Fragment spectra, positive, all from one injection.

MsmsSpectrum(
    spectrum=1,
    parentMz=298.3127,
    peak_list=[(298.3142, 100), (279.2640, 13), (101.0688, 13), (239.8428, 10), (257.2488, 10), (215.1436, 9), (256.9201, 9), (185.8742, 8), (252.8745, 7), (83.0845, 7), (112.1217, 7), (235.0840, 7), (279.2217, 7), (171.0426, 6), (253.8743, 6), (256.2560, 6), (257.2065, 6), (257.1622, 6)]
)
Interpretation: Best ion formula, uncertain: C19H40NO+. A better scan would help confirm this. Retention 470 s.

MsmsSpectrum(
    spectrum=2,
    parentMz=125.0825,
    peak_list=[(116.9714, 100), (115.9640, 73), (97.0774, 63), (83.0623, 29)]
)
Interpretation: Best ion formula, uncertain: C5H9N4+. A better scan would help confirm this. Retention 479 s.

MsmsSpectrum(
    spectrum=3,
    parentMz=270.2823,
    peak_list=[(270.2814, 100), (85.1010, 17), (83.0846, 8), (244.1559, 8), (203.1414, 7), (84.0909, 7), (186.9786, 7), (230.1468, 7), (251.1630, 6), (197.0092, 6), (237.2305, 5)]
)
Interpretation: Best ion formula, uncertain: C17H36NO+. A better scan would help confirm this. Retention 475 s.

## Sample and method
Organism: Homo sapiens
MS platform: impact
Sample: extract: ethanol-water (9:1); method: C18 reverse phase, ESI positive, Maxis Impact HD; material: feces; clinical group: healthy; time: day 12
Study: Malawi Legume Study
Repository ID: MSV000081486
